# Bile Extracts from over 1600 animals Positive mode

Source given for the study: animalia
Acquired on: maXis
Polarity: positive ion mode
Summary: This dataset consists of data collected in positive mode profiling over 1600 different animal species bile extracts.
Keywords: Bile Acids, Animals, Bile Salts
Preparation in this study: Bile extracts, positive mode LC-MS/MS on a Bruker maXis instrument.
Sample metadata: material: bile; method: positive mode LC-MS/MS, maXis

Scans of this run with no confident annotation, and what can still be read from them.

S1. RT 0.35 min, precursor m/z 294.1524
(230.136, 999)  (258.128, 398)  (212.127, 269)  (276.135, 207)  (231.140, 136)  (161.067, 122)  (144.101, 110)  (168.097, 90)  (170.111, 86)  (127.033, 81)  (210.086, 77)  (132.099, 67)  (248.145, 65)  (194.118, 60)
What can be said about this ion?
Ion formula C12H24NO7+; adduct and structure open. A better scan would help confirm this.

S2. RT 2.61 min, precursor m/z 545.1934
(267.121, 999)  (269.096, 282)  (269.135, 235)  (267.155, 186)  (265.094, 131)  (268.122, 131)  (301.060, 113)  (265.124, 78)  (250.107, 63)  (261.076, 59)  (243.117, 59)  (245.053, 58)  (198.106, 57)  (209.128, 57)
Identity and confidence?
Ranked ion formulas (unconfirmed): C27H33N2O8S+ 0.15. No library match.

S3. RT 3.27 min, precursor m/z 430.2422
(216.121, 999) [C10H18NO4+]  (159.062, 246)  (115.032, 169)  (217.120, 102) [C14H17O2+]  (176.074, 87)  (428.221, 85)  (207.015, 83)  (192.118, 77)  (229.092, 66) [C7H17O8+]  (137.042, 65)  (155.074, 62)  (201.098, 58)  (181.071, 56) [C6H13O6+]  (242.120, 54)
What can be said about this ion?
Likely COC(=O)CCC(=O)OCCN1C(C)(C)CC(OC(=O)CCC(=O)OC)CC1(C)C (C21H35NO8, [M+H]+). A better scan would help confirm this. Confidence 0.73.
Possible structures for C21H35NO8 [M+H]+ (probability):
- 73% COC(=O)CCC(=O)OCCN1C(C)(C)CC(OC(=O)CCC(=O)OC)CC1(C)C
- 27% none of these

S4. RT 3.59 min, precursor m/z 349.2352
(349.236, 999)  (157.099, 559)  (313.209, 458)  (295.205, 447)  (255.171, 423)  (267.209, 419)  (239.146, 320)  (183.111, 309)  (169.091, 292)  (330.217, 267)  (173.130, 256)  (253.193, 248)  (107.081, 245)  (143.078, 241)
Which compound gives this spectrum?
Ion formula probably C21H33O4+. Some main peaks are unassigned, so the spectrum may be mixed.

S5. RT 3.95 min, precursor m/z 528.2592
(208.062, 999)  (126.017, 396)  (335.239, 343)  (476.241, 281)  (351.230, 249) [C24H31O2+]  (227.140, 188)  (333.217, 179)  (478.261, 164)  (209.119, 144) [C9H21O3S+]  (211.137, 139)  (286.192, 133)  (262.069, 132)  (268.176, 132) [C11H26NO6+]  (213.165, 129)
Annotation?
Ion formula probably C26H42NO8S+. A better scan would help confirm this. Confidence 0.72.

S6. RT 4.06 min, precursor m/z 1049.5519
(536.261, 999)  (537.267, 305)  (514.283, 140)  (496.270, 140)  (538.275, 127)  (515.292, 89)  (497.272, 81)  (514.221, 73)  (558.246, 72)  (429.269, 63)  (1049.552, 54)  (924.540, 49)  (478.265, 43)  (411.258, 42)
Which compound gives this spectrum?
Ion formula C52H86N2NaO14S2+; adduct and structure open. Some main peaks are unassigned, so the spectrum may be mixed.

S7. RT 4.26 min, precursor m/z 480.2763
(208.059, 999) [C10H10NO4+]  (126.016, 637)  (337.253, 618)  (213.163, 376) [C16H21+]  (209.131, 366) [C16H17+]  (227.141, 340) [C16H19O+]  (159.116, 281) [C12H15+]  (462.246, 261)  (185.132, 257) [C14H17+]  (319.239, 256) [C24H31+]  (215.170, 235)  (199.143, 218)  (201.162, 212) [C15H21+]  (211.144, 186)
Best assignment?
Ion formula probably C26H42NO5S+. Confidence 0.80.

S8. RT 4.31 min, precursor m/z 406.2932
(335.235, 999) [C24H31O+ (H9NO3 lost)]  (211.147, 402) [C16H19+]  (253.153, 311)  (209.128, 282)  (227.141, 232)  (336.242, 224)  (317.219, 221)  (353.247, 180) [C24H33O2+ (2 H2O + NH3 lost)]  (351.236, 137)  (261.158, 134)  (169.097, 112)  (225.124, 108)  (267.174, 105)  (199.147, 96) [C15H19+]
Identity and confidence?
C24H40NO4+; most likely C24H36O4 as [M+NH4]+. No structure assigned. Class: Steroids and steroid derivatives. Confidence 0.76.
Possible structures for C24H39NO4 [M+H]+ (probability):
- 8% CC(CCC(N)=O)C1CCC2C3C(O)CC4CC(O)C=CC4(C)C3CC(O)C12C
- 4% CC(CCC(N)=O)C1CCC2C3C(O)CC4CC(=O)CCC4(C)C3CC(O)C12C (in silico)
- 88% none of these

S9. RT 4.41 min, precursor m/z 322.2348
(322.235, 999) [C19H32NO3+ precursor]  (290.209, 497) [C18H28NO2+ (CH4O lost)]  (262.217, 126) [C17H28NO+ (C2H4O2 lost)]  (291.217, 101)  (179.128, 44)  (136.073, 34)  (123.068, 19)  (206.126, 18)  (137.077, 17)  (220.165, 16)  (122.056, 16)
What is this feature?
Ion formula probably C19H32NO3+. A better scan would help confirm this. Confidence 0.73.

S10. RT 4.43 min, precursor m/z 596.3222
(471.304, 999) [C27H44NaO5+]  (242.043, 499)  (472.315, 223)  (453.294, 206)  (260.058, 198)  (147.999, 188) [C5H3NNaO3+]  (572.257, 176)  (554.235, 118)  (542.300, 100)  (473.313, 88)  (435.293, 81)  (454.291, 77)  (243.040, 77)  (524.279, 75)
What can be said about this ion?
Ion formula probably C29H51NNaO8S+. Confidence 0.61.

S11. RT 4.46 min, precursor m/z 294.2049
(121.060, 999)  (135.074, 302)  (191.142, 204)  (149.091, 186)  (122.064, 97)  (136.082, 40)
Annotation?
Ion formula C17H28NO3+; adduct and structure open. A better scan would help confirm this. Some main peaks are unassigned, so the spectrum may be mixed.

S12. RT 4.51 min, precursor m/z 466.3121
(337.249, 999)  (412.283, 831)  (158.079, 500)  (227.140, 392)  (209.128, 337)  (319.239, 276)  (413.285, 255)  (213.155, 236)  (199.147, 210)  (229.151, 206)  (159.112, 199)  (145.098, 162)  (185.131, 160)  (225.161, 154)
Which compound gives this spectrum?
Ion formula probably C26H44NO6+. A better scan would help confirm this.

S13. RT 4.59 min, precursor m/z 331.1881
(203.104, 999) [C13H15O2+]  (331.184, 234)  (215.106, 147) [C14H15O2+]  (171.076, 136)  (227.142, 115) [C16H19O+]  (157.096, 80)  (285.191, 76)  (229.116, 75)  (204.110, 74)  (188.083, 66)  (313.188, 53)  (145.055, 51)  (183.107, 51)  (199.112, 43) [C14H15O+]
Annotation?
C20H27O4+; most likely C20H26O4 as [M+H]+. No structure assigned. Confidence 0.79.

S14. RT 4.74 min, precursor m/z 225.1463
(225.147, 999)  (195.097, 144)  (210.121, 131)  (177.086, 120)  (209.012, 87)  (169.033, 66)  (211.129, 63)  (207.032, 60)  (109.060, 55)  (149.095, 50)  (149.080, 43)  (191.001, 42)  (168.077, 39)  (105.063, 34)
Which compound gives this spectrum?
Ion formula C13H21O3+; adduct and structure open. A better scan would help confirm this.

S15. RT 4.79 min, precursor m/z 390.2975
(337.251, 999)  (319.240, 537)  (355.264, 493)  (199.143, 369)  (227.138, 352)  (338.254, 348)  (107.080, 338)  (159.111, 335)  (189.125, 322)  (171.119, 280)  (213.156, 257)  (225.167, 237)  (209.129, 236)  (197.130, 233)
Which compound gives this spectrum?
Ion formula C24H40NO3+; adduct and structure open. A better scan would help confirm this. Some main peaks are unassigned, so the spectrum may be mixed.

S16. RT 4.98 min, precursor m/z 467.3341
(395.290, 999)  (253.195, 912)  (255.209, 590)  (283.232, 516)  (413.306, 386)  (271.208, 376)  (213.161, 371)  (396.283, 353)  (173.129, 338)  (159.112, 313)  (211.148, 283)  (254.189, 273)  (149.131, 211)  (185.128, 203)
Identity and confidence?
[M+H]+ of C27H46O6; a weak lead is CC(CCC(O)C(C)C(=O)O)C1CCC2C3C(O)CC4CC(O)CCC4(C)C3CC(O)C12C or something close to it. Some main peaks are unassigned, so the spectrum may be mixed.

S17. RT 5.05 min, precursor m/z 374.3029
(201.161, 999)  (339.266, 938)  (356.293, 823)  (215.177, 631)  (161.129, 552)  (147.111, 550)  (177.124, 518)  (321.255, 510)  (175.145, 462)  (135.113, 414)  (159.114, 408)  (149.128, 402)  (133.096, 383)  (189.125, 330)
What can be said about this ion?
Ion formula C24H40NO2+; adduct and structure open. A better scan would help confirm this. Some main peaks are unassigned, so the spectrum may be mixed.

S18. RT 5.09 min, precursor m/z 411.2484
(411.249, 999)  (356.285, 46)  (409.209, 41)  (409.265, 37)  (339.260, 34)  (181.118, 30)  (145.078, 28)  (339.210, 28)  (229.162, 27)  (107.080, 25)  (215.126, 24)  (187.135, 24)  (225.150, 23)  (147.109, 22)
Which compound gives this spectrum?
Ion formula C24H36NaO4+; adduct and structure open. Another ion of the same compound would help confirm this.

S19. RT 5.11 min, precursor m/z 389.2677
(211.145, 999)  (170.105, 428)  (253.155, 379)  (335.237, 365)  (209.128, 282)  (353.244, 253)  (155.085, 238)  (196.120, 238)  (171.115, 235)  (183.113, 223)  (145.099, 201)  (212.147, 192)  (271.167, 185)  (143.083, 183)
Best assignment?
Ion formula C24H37O4+; adduct and structure open. A better scan would help confirm this. Some main peaks are unassigned, so the spectrum may be mixed.

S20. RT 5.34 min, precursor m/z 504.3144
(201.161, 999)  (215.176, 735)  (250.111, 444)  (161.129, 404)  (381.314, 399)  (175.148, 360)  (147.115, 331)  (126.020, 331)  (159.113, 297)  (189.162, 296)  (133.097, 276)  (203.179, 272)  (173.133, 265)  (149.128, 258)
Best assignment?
By mass alone: 173.133 C13H17+. No formula scored well. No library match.

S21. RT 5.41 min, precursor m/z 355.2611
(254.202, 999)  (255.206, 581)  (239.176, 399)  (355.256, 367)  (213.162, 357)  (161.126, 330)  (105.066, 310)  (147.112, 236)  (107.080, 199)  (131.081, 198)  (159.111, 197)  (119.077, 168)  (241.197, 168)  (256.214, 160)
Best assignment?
Ion formula probably C24H35O2+. Some main peaks are unassigned, so the spectrum may be mixed.

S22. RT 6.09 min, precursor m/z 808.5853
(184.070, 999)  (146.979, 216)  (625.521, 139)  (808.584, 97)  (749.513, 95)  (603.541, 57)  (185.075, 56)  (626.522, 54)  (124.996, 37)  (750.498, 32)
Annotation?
Ion formula C46H83NO8P+; adduct and structure open. A better scan would help confirm this.

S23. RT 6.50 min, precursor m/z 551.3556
(551.354, 999) [C29H52NaO8+ precursor]  (184.069, 151)  (349.232, 65) [C19H34NaO4+]  (225.103, 54)  (549.334, 41)  (97.065, 35) [C6H9O+]  (104.102, 34)  (110.048, 33)  (549.288, 32)  (218.077, 29)  (331.182, 27)  (548.398, 24)  (126.131, 22)  (337.185, 22) [C15H29O8+]
What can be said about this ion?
Ion formula probably C29H52NaO8+. A better scan would help confirm this. Confidence 0.89.

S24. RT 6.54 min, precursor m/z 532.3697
(473.299, 999) [C23H47NaO6P+ (C3H9N lost)]  (104.101, 315)  (474.303, 282)  (146.979, 125)  (474.262, 84)  (475.302, 81)  (532.372, 68) [C26H56NNaO6P+ precursor]  (176.990, 41)  (452.278, 30)
Identity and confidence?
A weak lead: PC O-18:0, C26H56NO6P, [M+Na]+. Confidence 0.57.

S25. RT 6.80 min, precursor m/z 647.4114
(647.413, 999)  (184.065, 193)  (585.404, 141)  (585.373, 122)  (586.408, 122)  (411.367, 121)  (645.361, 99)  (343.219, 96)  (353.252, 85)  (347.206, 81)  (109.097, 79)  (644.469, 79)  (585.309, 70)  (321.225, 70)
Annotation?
Ion formula probably C35H60NaO9+. A better scan would help confirm this.

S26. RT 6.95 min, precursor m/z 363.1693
(251.044, 999) [C12H12O4P+]  (153.066, 133) [C5H14O3P+]  (233.033, 110)  (252.043, 107)  (152.058, 40)  (175.011, 38)
What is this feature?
Likely 2-Ethylhexyl diphenyl phosphate, CCCCC(CC)COP(=O)(Oc1ccccc1)Oc1ccccc1 (C20H27O4P, [M+H]+). Class: Organic phosphoric acids and derivatives. Confidence 0.85.
Possible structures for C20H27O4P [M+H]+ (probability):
- 85% 2-Ethylhexyl diphenyl phosphate, CCCCC(CC)COP(=O)(Oc1ccccc1)Oc1ccccc1
- 4% octyl diphenyl phosphate, CCCCCCCCOP(=O)(Oc1ccccc1)Oc1ccccc1
- 11% none of these

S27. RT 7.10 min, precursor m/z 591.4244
(411.360, 999) [C29H47O+]  (589.430, 342)  (412.358, 305)  (413.360, 81)  (589.315, 49)  (430.370, 40)  (591.427, 38) [C35H59O7+ precursor]  (159.118, 36)  (157.101, 33)
What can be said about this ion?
Ion formula probably C35H59O7+. Confidence 0.67.
Possible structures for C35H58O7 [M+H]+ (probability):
- 47% CCC(CCC(C)C1CCC2C3C(=O)C=C4CC(OC5OC(CO)C(O)C(O)C5O)CCC4(C)C3CCC12C)C(C)C
- 53% none of these

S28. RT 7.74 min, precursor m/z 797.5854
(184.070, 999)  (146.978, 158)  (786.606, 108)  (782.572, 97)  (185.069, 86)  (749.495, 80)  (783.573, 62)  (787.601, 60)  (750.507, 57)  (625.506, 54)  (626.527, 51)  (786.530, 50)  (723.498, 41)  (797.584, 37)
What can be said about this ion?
Ion formula probably C45H83NO8P+. What was isolated is the M+1 isotope of that ion.

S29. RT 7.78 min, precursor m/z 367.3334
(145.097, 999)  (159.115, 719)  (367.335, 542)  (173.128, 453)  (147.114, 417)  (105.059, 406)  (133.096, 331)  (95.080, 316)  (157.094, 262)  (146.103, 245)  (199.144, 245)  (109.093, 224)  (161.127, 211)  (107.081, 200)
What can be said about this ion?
Ion formula probably C27H43+. Some main peaks are unassigned, so the spectrum may be mixed.
